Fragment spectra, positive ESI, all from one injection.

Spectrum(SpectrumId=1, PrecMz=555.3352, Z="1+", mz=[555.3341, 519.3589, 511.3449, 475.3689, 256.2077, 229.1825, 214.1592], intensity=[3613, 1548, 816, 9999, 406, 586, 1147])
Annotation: Precursor loses HCl to 519.3589, HPO3 to 475.3689. No formula scored well. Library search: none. Elutes at 9.0 min.

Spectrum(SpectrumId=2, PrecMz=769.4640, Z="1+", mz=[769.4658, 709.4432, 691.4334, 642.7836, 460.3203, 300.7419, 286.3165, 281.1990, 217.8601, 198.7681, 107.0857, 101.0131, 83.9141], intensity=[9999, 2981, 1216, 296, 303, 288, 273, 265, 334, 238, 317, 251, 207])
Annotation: Precursor loses C2H4O2 to 709.4432. By mass alone: 107.0857 C8H11+. No formula scored well. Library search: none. Elutes at 9.0 min.

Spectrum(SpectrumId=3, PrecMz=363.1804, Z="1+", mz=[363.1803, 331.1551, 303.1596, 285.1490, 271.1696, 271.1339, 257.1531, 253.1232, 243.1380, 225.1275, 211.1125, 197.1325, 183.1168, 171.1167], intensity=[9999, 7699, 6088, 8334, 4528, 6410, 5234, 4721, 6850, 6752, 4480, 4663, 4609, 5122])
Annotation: Likely formula C20H26O6 ([M+H]+, ion C20H27O6+). Confidence 0.87. Elutes at 9.0 min.
Fragment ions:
  171.1167: C13H15+
  183.1168: C14H15+
  197.1325: C15H17+
  211.1125: C15H15O+
  225.1275: C16H17O+
  243.1380: C16H19O2+
  253.1232: C17H17O2+
  271.1339: C17H19O3+ (loss of C3H8O3)
  271.1696: C18H23O2+ (loss of C2H4O4)
  285.1490: C18H21O3+ (loss of C2H6O3)
  303.1596: C18H23O4+ (loss of C2H4O2)
  331.1551: C19H23O5+ (loss of CH4O)
  363.1803: precursor

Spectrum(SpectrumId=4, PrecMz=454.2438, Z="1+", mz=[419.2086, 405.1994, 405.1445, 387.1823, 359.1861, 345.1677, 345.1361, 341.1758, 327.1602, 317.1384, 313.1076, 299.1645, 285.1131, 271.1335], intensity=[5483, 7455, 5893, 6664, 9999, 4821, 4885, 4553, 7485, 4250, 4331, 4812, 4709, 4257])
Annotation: Ion formula C23H36NO8+; adduct and structure open. A better scan would help confirm this. Elutes at 9.0 min.

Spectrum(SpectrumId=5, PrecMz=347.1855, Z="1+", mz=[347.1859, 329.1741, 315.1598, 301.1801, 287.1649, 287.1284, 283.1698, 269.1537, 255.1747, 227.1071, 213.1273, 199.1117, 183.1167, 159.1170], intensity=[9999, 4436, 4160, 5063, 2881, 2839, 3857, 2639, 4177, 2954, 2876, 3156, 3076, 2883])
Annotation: Likely formula C20H26O5 ([M+H]+, ion C20H27O5+). Confidence 0.86. Elutes at 9.1 min.
Fragment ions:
  159.1170: C12H15+
  183.1167: C14H15+
  199.1117: C14H15O+
  213.1273: C15H17O+
  227.1071: C15H15O2+
  255.1747: C18H23O+ (loss of C2H4O4)
  269.1537: C18H21O2+ (loss of C2H6O3)
  283.1698: C19H23O2+ (loss of CH2O2 + H2O)
  287.1284: C17H19O4+ (loss of C3H8O)
  287.1649: C18H23O3+ (loss of C2H4O2)
  301.1801: C19H25O3+ (loss of CH2O2)
  315.1598: C19H23O4+ (loss of CH4O)
  347.1859: precursor

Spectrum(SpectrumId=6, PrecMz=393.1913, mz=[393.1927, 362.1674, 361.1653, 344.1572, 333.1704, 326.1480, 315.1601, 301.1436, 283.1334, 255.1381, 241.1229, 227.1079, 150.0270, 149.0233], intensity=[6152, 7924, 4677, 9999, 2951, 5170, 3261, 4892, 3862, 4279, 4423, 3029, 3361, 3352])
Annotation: Likely formula C21H28O7 ([M+H]+, ion C21H29O7+). Confidence 0.77. Elutes at 9.2 min.
Fragment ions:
  149.0233: C8H5O3+
  227.1079: C15H15O2+
  241.1229: C16H17O2+
  255.1381: C17H19O2+
  283.1334: C18H19O3+
  301.1436: C18H21O4+ (loss of C3H8O3)
  315.1601: C19H23O4+ (loss of C2H6O3)
  333.1704: C19H25O5+ (loss of C2H4O2)
  361.1653: C20H25O6+ (loss of CH4O)
  393.1927: precursor

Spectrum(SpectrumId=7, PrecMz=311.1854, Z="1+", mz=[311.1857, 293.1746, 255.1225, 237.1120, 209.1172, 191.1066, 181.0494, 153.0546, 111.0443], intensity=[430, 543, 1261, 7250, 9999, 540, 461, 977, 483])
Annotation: Likely formula C17H26O5 ([M+H]+, ion C17H27O5+). Confidence 0.83. Elutes at 9.2 min.
Fragment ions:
  111.0443: C6H7O2+
  153.0546: C8H9O3+
  181.0494: C9H9O4+
  191.1066: C12H15O2+
  209.1172: C12H17O3+
  311.1857: precursor

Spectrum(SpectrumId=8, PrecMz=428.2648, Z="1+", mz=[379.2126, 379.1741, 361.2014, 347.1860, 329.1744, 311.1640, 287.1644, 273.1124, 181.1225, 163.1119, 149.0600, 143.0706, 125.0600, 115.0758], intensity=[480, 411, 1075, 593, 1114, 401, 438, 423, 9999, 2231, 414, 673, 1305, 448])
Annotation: Likely formula C22H34O7 ([M+NH4]+, ion C22H38NO7+). Confidence 0.87. Elutes at 9.3 min.
Fragment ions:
  115.0758: C6H11O2+
  125.0600: C7H9O2+
  143.0706: C7H11O3+
  149.0600: C9H9O2+
  163.1119: C11H15O+
  181.1225: C11H17O2+
  347.1860: C20H27O5+ (loss of C2H11NO2)
  361.2014: C21H29O5+ (loss of CH9NO2)
  379.2126: C21H31O6+ (loss of CH7NO)

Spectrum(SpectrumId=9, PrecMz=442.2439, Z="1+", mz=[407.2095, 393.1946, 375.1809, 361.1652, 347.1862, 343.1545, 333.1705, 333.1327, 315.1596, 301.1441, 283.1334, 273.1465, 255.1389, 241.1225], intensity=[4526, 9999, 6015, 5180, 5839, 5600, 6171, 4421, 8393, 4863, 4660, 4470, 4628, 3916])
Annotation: Likely formula C22H32O8 ([M+NH4]+, ion C22H36NO8+). Confidence 0.96. Elutes at 9.4 min.
Fragment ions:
  241.1225: C16H17O2+
  315.1596: C19H23O4+
  333.1705: C19H25O5+
  343.1545: C20H23O5+ (loss of C2H13NO3)
  347.1862: C20H27O5+ (loss of C2H9NO3)
  361.1652: C20H25O6+ (loss of C2H11NO2)
  375.1809: C21H27O6+ (loss of CH9NO2)
  407.2095: C22H31O7+ (loss of H2O + NH3)

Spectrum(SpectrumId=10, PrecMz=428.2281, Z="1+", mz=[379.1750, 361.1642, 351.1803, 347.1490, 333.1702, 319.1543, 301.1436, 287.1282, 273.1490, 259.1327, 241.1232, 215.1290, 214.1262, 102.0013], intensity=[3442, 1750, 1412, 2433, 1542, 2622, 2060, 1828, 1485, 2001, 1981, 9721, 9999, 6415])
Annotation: Likely formula C21H30O8 ([M+NH4]+, ion C21H34NO8+). Elutes at 9.4 min.

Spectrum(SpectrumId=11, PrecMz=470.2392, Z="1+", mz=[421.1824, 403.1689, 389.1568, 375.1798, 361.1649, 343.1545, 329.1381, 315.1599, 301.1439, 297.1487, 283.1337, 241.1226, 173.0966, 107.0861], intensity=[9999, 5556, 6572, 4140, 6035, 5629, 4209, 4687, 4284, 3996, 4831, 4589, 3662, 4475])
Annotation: Ion formula C23H36NO9+; adduct and structure open. Confidence 0.99. Elutes at 9.5 min.
Fragment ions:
  107.0861: C8H11+
  173.0966: C12H13O+
  241.1226: C16H17O2+
  343.1545: C20H23O5+
  361.1649: C20H25O6+

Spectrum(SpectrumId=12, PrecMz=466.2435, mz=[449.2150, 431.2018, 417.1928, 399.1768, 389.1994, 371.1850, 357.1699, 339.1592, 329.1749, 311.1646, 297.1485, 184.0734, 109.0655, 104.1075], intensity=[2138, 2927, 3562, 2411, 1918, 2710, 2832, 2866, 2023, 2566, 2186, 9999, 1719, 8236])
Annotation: By mass alone: 109.0655 C7H9O+, 104.1075 C5H14NO+. Often a marker: 104.1075 (choline); isomers are possible. No formula scored well. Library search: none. Elutes at 9.5 min.

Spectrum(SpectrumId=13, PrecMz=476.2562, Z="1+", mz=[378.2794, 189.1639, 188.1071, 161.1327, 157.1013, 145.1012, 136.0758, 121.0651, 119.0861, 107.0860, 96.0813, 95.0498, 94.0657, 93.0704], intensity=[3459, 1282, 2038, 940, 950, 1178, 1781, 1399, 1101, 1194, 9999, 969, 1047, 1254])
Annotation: Precursor loses H3PO4 to 378.2794. By mass alone: 161.1327 C12H17+, 157.1013 C12H13+, 145.1012 C11H13+, 121.0651 C8H9O+, 119.0861 C9H11+, 107.0860 C8H11+, 96.0813 C6H10N+, 95.0498 C6H7O+, 94.0657 C6H8N+, 93.0704 C7H9+. Formula candidates: C26H39NO5P+ (100% of fragment height). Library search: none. Elutes at 9.5 min.

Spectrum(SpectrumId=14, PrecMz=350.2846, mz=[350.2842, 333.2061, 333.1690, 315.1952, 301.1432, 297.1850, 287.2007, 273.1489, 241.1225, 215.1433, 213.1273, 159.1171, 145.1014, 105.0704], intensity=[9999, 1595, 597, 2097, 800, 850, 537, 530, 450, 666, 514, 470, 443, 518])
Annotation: By mass alone: 159.1171 C12H15+, 145.1014 C11H13+, 105.0704 C8H9+. No formula scored well. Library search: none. Elutes at 9.5 min.

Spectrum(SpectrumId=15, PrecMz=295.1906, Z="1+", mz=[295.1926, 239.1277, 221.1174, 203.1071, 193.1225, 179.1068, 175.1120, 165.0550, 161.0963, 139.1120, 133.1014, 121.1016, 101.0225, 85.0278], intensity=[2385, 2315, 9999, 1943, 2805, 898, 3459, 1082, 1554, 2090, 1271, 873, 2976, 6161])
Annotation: Likely formula C17H26O4 ([M+H]+, ion C17H27O4+). Confidence 0.86. Elutes at 9.6 min.
Fragment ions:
  85.0278: C4H5O2+
  121.1016: C9H13+
  133.1014: C10H13+
  139.1120: C9H15O+
  161.0963: C11H13O+
  165.0550: C9H9O3+
  175.1120: C12H15O+
  179.1068: C11H15O2+
  193.1225: C12H17O2+
  221.1174: C13H17O3+ (loss of C4H10O)
  239.1277: C13H19O4+ (loss of C4H8)
  295.1926: precursor

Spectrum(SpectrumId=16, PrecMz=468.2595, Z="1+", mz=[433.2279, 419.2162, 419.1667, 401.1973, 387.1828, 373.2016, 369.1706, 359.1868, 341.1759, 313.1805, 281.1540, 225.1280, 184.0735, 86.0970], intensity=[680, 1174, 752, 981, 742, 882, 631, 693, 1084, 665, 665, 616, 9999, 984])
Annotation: By mass alone: 86.0970 C5H12N+. No formula scored well. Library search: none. Elutes at 9.6 min.

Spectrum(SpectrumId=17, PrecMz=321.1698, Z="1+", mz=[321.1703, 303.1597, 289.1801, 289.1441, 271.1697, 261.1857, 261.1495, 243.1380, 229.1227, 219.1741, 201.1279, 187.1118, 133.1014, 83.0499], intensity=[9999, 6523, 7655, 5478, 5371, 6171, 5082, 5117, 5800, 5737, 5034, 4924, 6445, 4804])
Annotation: Likely formula C18H24O5 ([M+H]+, ion C18H25O5+). Confidence 0.71. Elutes at 9.6 min.
Fragment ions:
  83.0499: C5H7O+
  133.1014: C10H13+
  187.1118: C13H15O+
  201.1279: C14H17O+
  229.1227: C15H17O2+ (loss of C3H8O3)
  243.1380: C16H19O2+ (loss of C2H6O3)
  261.1495: C16H21O3+ (loss of C2H4O2)
  289.1441: C17H21O4+ (loss of CH4O)
  303.1597: C18H23O4+ (loss of H2O)
  321.1703: precursor

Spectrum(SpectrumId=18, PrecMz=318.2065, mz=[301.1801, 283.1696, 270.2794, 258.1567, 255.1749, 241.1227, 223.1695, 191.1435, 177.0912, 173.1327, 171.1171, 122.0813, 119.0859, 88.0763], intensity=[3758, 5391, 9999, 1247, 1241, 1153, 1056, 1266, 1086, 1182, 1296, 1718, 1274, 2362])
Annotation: Ion formula C19H28NO3+; adduct and structure open. Confidence 1.00. Elutes at 9.7 min.
Fragment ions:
  119.0859: C9H11+
  171.1171: C13H15+
  173.1327: C13H17+
  177.0912: C11H13O2+
  191.1435: C13H19O+
  223.1695: C14H23O2+ (loss of C5H5NO)
  241.1227: C16H17O2+ (loss of C3H11NO)
  255.1749: C18H23O+ (loss of CH5NO2)
  283.1696: C19H23O2+ (loss of H2O + NH3)
  301.1801: C19H25O3+ (loss of NH3)

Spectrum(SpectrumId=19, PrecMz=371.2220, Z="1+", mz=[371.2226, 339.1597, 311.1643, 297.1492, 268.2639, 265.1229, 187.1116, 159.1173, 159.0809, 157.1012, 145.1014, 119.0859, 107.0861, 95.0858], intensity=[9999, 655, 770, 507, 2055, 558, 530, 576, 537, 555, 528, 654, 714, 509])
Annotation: Ion formula C23H31O4+; adduct and structure open. Confidence 0.98. Elutes at 9.8 min.
Fragment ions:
  95.0858: C7H11+
  107.0861: C8H11+
  119.0859: C9H11+
  145.1014: C11H13+
  157.1012: C12H13+
  159.0809: C11H11O+
  159.1173: C12H15+
  187.1116: C13H15O+
  297.1492: C19H21O3+ (loss of C4H10O)
  311.1643: C20H23O3+ (loss of C3H8O)
  371.2226: precursor

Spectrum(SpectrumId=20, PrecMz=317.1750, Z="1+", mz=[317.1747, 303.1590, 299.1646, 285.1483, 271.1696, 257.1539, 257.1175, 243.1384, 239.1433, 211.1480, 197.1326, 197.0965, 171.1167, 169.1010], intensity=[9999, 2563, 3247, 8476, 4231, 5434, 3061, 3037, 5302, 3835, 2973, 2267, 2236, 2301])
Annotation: Ion formula C19H25O4+; adduct and structure open. Confidence 1.00. Elutes at 9.8 min.
Fragment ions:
  169.1010: C13H13+
  171.1167: C13H15+
  197.0965: C14H13O+
  197.1326: C15H17+
  211.1480: C16H19+
  239.1433: C17H19O+ (loss of C2H6O3)
  243.1384: C16H19O2+ (loss of C3H6O2)
  257.1175: C16H17O3+ (loss of C3H8O)
  257.1539: C17H21O2+ (loss of C2H4O2)
  271.1696: C18H23O2+ (loss of CH2O2)
  299.1646: C19H23O3+ (loss of H2O)
  303.1590: C18H23O4+ (loss of CH2)
  317.1747: precursor

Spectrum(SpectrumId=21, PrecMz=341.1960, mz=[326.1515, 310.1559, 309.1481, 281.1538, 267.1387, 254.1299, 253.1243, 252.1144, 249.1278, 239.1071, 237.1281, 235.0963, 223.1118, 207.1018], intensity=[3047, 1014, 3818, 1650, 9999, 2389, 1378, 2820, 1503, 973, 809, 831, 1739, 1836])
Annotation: Best ion formula, uncertain: C18H29O6+. A better scan would help confirm this. Elutes at 9.9 min.

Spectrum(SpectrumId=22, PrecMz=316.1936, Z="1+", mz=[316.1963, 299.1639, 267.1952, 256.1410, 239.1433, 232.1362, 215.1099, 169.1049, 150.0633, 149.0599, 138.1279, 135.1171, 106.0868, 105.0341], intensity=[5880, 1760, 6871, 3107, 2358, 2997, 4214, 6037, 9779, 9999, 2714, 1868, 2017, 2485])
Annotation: Likely formula C16H29NO3S ([M+H]+, ion C16H30NO3S+). A better scan would help confirm this. Confidence 0.85. Elutes at 9.9 min.
Fragment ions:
  105.0341: C7H5O+
  106.0868: C4H12NO2+
  135.1171: C10H15+
  138.1279: C9H16N+
  149.0599: C9H9O2+
  169.1049: C10H17S+
  215.1099: C11H19O2S+
  316.1963: precursor

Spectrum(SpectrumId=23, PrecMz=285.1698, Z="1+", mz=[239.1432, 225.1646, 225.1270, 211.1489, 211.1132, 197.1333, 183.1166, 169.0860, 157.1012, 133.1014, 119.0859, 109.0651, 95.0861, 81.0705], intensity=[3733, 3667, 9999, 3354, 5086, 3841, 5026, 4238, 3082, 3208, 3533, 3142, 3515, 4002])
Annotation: Likely formula C15H24O5 ([M+H]+, ion C15H25O5+). Confidence 0.87. Elutes at 10.0 min.
Fragment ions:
  81.0705: C6H9+
  95.0861: C7H11+
  109.0651: C7H9O+
  119.0859: C9H11+
  133.1014: C10H13+
  157.1012: C12H13+
  169.0860: C9H13O3+
  183.1166: C14H15+

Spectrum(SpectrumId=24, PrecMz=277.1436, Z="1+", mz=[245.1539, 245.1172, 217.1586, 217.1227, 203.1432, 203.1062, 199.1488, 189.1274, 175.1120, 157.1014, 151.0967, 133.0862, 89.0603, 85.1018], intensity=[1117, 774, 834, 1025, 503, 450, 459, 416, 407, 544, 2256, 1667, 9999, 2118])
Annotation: Likely formula C16H20O4 ([M+H]+, ion C16H21O4+). Confidence 0.85. Elutes at 10.0 min.
Fragment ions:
  85.1018: C6H13+
  151.0967: C6H15O4+
  157.1014: C12H13+
  175.1120: C12H15O+
  189.1274: C13H17O+ (loss of C3H4O3)
  199.1488: C15H19+ (loss of CH2O4)
  203.1432: C14H19O+ (loss of C2H2O3)
  217.1227: C14H17O2+ (loss of C2H4O2)
  245.1172: C15H17O3+ (loss of CH4O)

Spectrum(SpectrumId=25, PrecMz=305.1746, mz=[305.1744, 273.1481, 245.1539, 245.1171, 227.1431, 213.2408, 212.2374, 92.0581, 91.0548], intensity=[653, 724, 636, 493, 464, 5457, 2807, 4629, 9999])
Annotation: Ion formula C18H25O4+; adduct and structure open. Elutes at 10.0 min.

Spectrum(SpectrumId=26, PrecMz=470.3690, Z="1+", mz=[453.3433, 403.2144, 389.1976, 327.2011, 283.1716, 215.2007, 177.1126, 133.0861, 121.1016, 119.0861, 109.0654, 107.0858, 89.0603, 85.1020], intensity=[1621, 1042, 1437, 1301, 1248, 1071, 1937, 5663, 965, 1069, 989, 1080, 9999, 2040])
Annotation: [M+NH4]+ of C23H48O8; a weak lead is CCCCCCCCCOCCOCCOCCOCCOCCOCCOCCO or something close to it. Confidence 0.51. Elutes at 10.0 min.
Fragment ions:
  85.1020: C6H13+
  89.0603: C4H9O2+
  107.0858: C8H11+
  109.0654: C7H9O+
  119.0861: C9H11+
  121.1016: C9H13+
  133.0861: C6H13O3+
  177.1126: C8H17O4+
  215.2007: C13H27O2+
  453.3433: C23H49O8+ (loss of NH3)
Chance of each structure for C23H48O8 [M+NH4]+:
  CCCCCCCCCOCCOCCOCCOCCOCCOCCOCCO: 0.27
  other: 0.73

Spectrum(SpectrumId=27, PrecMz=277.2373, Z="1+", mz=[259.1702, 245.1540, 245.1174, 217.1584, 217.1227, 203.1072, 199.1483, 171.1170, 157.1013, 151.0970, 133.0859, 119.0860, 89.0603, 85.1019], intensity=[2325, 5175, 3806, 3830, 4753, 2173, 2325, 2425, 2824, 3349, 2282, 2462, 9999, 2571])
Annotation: Ion formula C15H33O4+; adduct and structure open. A better scan would help confirm this. Some main peaks are unassigned, so the spectrum may be mixed. Elutes at 10.0 min.

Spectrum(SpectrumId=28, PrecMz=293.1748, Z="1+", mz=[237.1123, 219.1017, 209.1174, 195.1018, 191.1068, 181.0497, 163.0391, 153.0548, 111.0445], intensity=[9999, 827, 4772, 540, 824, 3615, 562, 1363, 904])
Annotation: Likely formula C17H24O4 ([M+H]+, ion C17H25O4+). Confidence 0.84. Elutes at 10.0 min.
Fragment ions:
  111.0445: C6H7O2+
  153.0548: C8H9O3+
  163.0391: C9H7O3+
  181.0497: C9H9O4+
  191.1068: C12H15O2+
  195.1018: C11H15O3+ (loss of C6H10O)
  209.1174: C12H17O3+ (loss of C5H8O)
  219.1017: C13H15O3+ (loss of C4H10O)
  237.1123: C13H17O4+ (loss of C4H8)

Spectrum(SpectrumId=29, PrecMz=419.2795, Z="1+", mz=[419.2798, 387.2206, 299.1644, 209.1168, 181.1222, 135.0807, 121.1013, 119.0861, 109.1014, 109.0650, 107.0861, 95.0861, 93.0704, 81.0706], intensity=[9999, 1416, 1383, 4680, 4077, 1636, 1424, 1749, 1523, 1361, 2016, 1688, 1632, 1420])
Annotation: Best ion formula, uncertain: C25H39O5+. Confidence 0.81. Elutes at 10.1 min.
Fragment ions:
  81.0706: C6H9+
  93.0704: C7H9+
  95.0861: C7H11+
  107.0861: C8H11+
  109.0650: C7H9O+
  109.1014: C8H13+
  119.0861: C9H11+
  121.1013: C9H13+
  135.0807: C9H11O+
  181.1222: C11H17O2+
  419.2798: precursor

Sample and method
Source given for the study: environmental samples
Mass spectrometer: Q Exactive
Preparation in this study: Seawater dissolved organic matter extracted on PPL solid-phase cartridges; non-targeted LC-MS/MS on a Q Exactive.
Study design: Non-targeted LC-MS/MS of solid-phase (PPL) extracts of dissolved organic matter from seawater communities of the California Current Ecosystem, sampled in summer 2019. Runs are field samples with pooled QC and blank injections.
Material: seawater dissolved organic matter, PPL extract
Extract: PPL solid-phase extraction
Setting: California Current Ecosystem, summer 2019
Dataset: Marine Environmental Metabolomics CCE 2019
